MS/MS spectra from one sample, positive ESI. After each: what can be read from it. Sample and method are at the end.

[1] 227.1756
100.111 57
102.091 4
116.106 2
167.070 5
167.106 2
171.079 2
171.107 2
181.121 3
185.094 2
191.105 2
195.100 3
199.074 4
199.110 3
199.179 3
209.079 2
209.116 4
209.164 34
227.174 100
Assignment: Neutral losses: H2O to 209.164. Small ions: 102.091 C5H12NO+, 100.111 C6H14N+. Formula: undetermined. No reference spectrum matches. It comes off at 303 s.

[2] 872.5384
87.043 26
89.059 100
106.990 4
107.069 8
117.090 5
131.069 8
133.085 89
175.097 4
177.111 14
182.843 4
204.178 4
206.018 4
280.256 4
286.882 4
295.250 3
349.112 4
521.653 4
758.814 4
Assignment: [M+NH4]+ of C38H78O20, probably OCCOCCOCCOCCOCCOCCOCCOCCOCCOCCOCCOCCOCCOCCOCCOCCOCCOCCOCCO. Class: Organooxygen compounds. It comes off at 291 s.
Peak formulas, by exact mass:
- 87.043 = C4H7O2+
- 89.059 = C4H9O2+ from *CCOCCO
- 107.069 = C4H11O3+ from *OCCOCCO
- 117.090 = C6H13O2+
- 131.069 = C6H11O3+
- 133.085 = C6H13O3+ from *CCOCCOCCO
- 175.097 = C8H15O4+
- 177.111 = C8H17O4+ from *CCOCCOCCOCCO
Ranked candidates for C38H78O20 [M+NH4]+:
- OCCOCCOCCOCCOCCOCCOCCOCCOCCOCCOCCOCCOCCOCCOCCOCCOCCOCCOCCO (73%)
- none of these (27%)

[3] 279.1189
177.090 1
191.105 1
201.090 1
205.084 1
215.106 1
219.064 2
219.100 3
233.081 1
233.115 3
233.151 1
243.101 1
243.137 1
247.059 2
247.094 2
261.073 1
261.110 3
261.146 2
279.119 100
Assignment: Formula: undetermined. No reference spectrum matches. It comes off at 282 s.

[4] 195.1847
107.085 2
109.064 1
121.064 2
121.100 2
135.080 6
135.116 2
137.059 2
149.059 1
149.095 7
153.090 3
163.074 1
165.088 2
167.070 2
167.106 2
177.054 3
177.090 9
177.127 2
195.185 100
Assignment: Small ions: 135.116 C10H15+, 121.100 C9H13+, 107.085 C8H11+. Formula: undetermined. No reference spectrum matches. It comes off at 268 s.

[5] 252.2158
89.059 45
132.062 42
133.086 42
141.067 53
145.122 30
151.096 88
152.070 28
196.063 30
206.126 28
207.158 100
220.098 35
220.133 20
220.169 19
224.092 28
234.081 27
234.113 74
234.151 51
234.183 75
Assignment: The ion is C12H30NO4+. This scan alone may not settle the call. It comes off at 287 s.

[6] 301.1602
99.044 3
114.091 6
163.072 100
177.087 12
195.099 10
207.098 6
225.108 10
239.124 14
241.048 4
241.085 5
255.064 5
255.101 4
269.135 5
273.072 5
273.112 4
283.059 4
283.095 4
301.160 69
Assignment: Tentative composition C11H21N6O4+. It comes off at 263 s.
Peak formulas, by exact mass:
- 114.091 = C6H12NO+
- 163.072 = C6H7N6+
- 195.099 = C7H11N6O+
- 207.098 = C8H11N6O+ loss of C3H10O3
- 225.108 = C8H13N6O2+ loss of C3H8O2
- 239.124 = C9H15N6O2+ loss of C2H6O2
- 269.135 = C10H17N6O3+ loss of CH4O
- 301.160 = C11H21N6O4+ precursor
Ranked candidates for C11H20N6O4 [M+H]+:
- COCNc1nc(NC(C)=O)nc(N(COC)COC)n1 (10%)
- none of these (90%)

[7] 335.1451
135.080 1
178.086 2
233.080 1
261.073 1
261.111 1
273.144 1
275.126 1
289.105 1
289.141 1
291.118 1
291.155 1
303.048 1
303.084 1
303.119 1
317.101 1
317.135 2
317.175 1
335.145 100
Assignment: Tentative composition C16H24NaO6+. It comes off at 284 s.
Peak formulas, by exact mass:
- 135.080 = C9H11O+
- 233.080 = C13H13O4+
- 261.073 = C12H14NaO5+ loss of C4H10O
- 261.111 = C15H17O4+ loss of CH7NaO2
- 273.144 = C15H22NaO3+ loss of CH2O3
- 275.126 = C16H19O4+ loss of H5NaO2
- 291.118 = C14H20NaO5+ loss of C2H4O
- 291.155 = C15H24NaO4+ loss of CO2
- 303.119 = C15H20NaO5+ loss of CH4O
- 317.135 = C16H22NaO5+ loss of H2O
- 335.145 = C16H24NaO6+ precursor
Ranked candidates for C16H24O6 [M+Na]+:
- COC1=C(OC)C(O)C(CC=C(C)CCC(=O)O)C(C)C1=O (14%)
- COC1=C(OC)C(O)C(CCC(C)=CCC(=O)O)C(C)C1=O (8%)
- none of these (78%)

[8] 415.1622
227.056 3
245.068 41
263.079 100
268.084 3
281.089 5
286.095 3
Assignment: Likely metal adduct ion. It comes off at 275 s.

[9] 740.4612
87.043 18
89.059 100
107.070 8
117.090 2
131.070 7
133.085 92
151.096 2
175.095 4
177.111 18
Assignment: [M+NH4]+ of C32H66O17, probably HO-PEG16-OH, OCCOCCOCCOCCOCCOCCOCCOCCOCCOCCOCCOCCOCCOCCOCCOCCO. Class: Organooxygen compounds. It comes off at 271 s.
Peak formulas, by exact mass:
- 87.043 = C4H7O2+
- 89.059 = C4H9O2+ from *CCOCCO
- 107.070 = C4H11O3+ from *OCCOCCO
- 131.070 = C6H11O3+
- 133.085 = C6H13O3+ from *CCOCCOCCO
- 175.095 = C8H15O4+
- 177.111 = C8H17O4+ from *CCOCCOCCOCCO
Ranked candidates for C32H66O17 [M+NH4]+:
- HO-PEG16-OH, OCCOCCOCCOCCOCCOCCOCCOCCOCCOCCOCCOCCOCCOCCOCCOCCO (84%)
- none of these (16%)

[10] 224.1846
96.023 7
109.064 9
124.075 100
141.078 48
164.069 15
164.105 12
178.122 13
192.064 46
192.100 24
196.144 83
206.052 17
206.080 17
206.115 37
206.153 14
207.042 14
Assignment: Tentative composition C10H26NO4+. Another ion of the same compound would help confirm this. It comes off at 289 s.

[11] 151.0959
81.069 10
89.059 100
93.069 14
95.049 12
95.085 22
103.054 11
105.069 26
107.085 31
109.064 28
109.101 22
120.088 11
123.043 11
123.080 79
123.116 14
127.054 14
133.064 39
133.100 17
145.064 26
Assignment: The ion is C6H15O4+. Possibly formed in the source. It comes off at 287 s.

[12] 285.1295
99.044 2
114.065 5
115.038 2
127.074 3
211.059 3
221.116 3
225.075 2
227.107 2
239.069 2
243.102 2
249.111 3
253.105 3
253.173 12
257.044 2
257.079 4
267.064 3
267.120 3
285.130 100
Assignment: Neutral losses: H2O to 267.120. Small ions: 127.074 C7H11O2+, 114.065 C4H8N3O+, 99.044 C5H7O2+. Formula: undetermined. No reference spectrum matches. It comes off at 262 s.

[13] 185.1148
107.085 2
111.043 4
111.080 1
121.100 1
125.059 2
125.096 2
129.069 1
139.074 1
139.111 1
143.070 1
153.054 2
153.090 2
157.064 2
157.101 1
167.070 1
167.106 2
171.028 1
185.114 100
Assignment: Neutral losses: C2H6O to 139.074, CH2O2 + H2O to 121.100. Small ions: 167.106 C10H15O2+, 153.090 C9H13O2+, 143.070 C7H11O3+, 139.111 C9H15O+, 125.096 C8H13O+, 125.059 C7H9O2+, 111.080 C7H11O+, 111.043 C6H7O2+, 107.085 C8H11+. Formula: undetermined. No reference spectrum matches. It comes off at 265 s.

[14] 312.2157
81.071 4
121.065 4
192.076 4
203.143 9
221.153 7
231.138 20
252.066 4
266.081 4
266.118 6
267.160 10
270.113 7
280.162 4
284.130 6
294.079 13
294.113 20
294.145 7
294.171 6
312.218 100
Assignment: Tentative composition C17H30NO4+. It comes off at 312 s.

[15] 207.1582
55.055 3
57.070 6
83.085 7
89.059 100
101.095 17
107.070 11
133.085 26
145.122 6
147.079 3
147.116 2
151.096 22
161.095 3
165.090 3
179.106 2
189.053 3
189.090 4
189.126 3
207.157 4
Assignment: [M+H]+ of C10H22O4; best candidate, uncertain: Triethylene glycol monobutyl ether, CCCCOCCOCCOCCO. Class: Organooxygen compounds. It comes off at 287 s.
Peak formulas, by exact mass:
- 57.070 = C4H9+
- 83.085 = C6H11+
- 89.059 = C4H9O2+
- 101.095 = C6H13O+
- 107.070 = C4H11O3+
- 133.085 = C6H13O3+ loss of C4H10O
- 145.122 = C8H17O2+ loss of C2H6O2
- 151.096 = C6H15O4+ loss of C4H8
- 207.157 = C10H23O4+ precursor
Ranked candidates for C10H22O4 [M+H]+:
- Triethylene glycol monobutyl ether, CCCCOCCOCCOCCO (64%)
- none of these (36%)

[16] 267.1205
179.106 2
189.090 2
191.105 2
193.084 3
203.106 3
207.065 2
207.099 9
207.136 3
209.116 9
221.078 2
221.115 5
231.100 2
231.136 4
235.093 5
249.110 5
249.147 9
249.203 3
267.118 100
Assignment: Neutral losses: H2O to 249.110, CH4O to 235.093, CH2O2 to 221.115, C2H4O2 to 207.099. Formula: undetermined. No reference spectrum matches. It comes off at 281 s.

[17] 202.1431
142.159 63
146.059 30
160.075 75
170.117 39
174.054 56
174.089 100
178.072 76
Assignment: Tentative composition C10H20NO3+. This scan alone may not settle the call. It comes off at 294 s.

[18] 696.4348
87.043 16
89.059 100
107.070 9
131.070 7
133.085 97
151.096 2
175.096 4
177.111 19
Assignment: [M+NH4]+ of C30H62O16, probably HO-PEG15-OH, OCCOCCOCCOCCOCCOCCOCCOCCOCCOCCOCCOCCOCCOCCOCCO. Class: Organooxygen compounds. It comes off at 264 s.
Peak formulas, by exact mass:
- 87.043 = C4H7O2+
- 89.059 = C4H9O2+ from *CCOCCO
- 107.070 = C4H11O3+ from *OCCOCCO
- 131.070 = C6H11O3+
- 133.085 = C6H13O3+ from *CCOCCOCCO
- 175.096 = C8H15O4+
- 177.111 = C8H17O4+ from *CCOCCOCCOCCO
Ranked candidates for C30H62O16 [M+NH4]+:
- HO-PEG15-OH, OCCOCCOCCOCCOCCOCCOCCOCCOCCOCCOCCOCCOCCOCCOCCO (89%)
- none of these (11%)

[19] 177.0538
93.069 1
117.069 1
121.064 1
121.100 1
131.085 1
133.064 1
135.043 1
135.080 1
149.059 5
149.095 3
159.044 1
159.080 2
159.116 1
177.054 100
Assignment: Tentative composition C10H9O3+. This spectrum alone may not be enough to confirm it. It comes off at 289 s.
Peak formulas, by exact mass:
- 93.069 = C7H9+ loss of C3O3
- 121.064 = C8H9O+ loss of C2O2
- 133.064 = C9H9O+ loss of CO2
- 135.043 = C8H7O2+ loss of C2H2O
- 149.059 = C9H9O2+ loss of CO
- 159.044 = C10H7O2+ loss of H2O
- 177.054 = C10H9O3+ precursor

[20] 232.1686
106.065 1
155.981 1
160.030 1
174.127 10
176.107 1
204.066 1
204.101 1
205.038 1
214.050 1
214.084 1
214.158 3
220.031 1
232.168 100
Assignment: Tentative composition C15H22NO+. It comes off at 266 s.
Peak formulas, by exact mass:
- 106.065 = C7H8N+
- 174.127 = C12H16N+ loss of C3H6O
- 176.107 = C11H14NO+ loss of C4H8
- 214.158 = C15H20N+ loss of H2O
- 232.168 = C15H22NO+ precursor

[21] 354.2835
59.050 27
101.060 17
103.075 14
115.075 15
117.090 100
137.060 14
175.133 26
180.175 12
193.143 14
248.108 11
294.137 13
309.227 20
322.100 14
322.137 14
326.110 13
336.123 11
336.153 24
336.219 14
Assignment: Ion C17H40NO6+, likely [M+NH4]+ of C17H36O6; structure open. This scan alone may not settle the call. It comes off at 299 s.
Peak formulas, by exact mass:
- 101.060 = C5H9O2+
- 103.075 = C5H11O2+
- 115.075 = C6H11O2+
- 117.090 = C6H13O2+
- 137.060 = C8H9O2+
- 175.133 = C9H19O3+
- 193.143 = C9H21O4+
Ranked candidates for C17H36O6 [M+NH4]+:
- CCOCC(C)OCC(C)OCC(C)OCC(C)OCC(C)O (15%)
- CCOC(C)COC(C)COC(C)COC(C)COC(C)CO (11%)
- none of these (74%)

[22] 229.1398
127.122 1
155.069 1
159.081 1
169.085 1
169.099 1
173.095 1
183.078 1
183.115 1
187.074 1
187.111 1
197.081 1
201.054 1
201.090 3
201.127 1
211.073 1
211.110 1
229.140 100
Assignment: Tentative composition C10H22NaO4+. Another ion of the same compound would help confirm this. It comes off at 300 s.

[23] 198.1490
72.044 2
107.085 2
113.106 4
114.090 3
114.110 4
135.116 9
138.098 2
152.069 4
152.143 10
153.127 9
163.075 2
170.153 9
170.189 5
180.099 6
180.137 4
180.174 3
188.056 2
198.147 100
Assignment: Neutral losses: H2O to 180.137, CO to 170.153, CH3NO to 153.127, CH2O2 to 152.143. Small ions: 170.153 C10H20NO+, 153.127 C10H17O+, 152.143 C10H18N+, 135.116 C10H15+, 114.090 C6H12NO+, 107.085 C8H11+, 72.044 C3H6NO+. Formula: undetermined. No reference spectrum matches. It comes off at 303 s.

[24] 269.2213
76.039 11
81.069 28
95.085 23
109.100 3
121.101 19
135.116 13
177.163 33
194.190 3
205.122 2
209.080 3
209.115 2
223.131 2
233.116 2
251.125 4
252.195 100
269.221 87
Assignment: Ion C15H29N2O2+, likely [M+H]+ of C15H28N2O2; structure open. It comes off at 259 s.
Peak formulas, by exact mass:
- 76.039 = C2H6NO2+
- 81.069 = C6H9+
- 95.085 = C7H11+
- 121.101 = C9H13+
- 135.116 = C10H15+
- 177.163 = C13H21+ loss of C2H8N2O2
- 252.195 = C15H26NO2+ loss of NH3
- 269.221 = C15H29N2O2+ precursor

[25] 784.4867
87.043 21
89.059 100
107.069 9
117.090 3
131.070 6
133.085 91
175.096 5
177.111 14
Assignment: [M+NH4]+ of C34H70O18, probably HO-PEG17-OH, OCCOCCOCCOCCOCCOCCOCCOCCOCCOCCOCCOCCOCCOCCOCCOCCOCCO. Class: Organooxygen compounds. It comes off at 278 s.
Peak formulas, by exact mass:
- 87.043 = C4H7O2+
- 89.059 = C4H9O2+ from *CCOCCO
- 107.069 = C4H11O3+ from *OCCOCCO
- 131.070 = C6H11O3+
- 133.085 = C6H13O3+ from *CCOCCOCCO
- 175.096 = C8H15O4+
- 177.111 = C8H17O4+ from *CCOCCOCCOCCO
Ranked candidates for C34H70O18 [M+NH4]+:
- HO-PEG17-OH, OCCOCCOCCOCCOCCOCCOCCOCCOCCOCCOCCOCCOCCOCCOCCOCCOCCO (87%)
- none of these (13%)

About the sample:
Source given for the study: environmental samples
Mass spectrometer: LTQ Orbitrap Elite
Sample metadata: material: sea spray aerosol on filter
Project: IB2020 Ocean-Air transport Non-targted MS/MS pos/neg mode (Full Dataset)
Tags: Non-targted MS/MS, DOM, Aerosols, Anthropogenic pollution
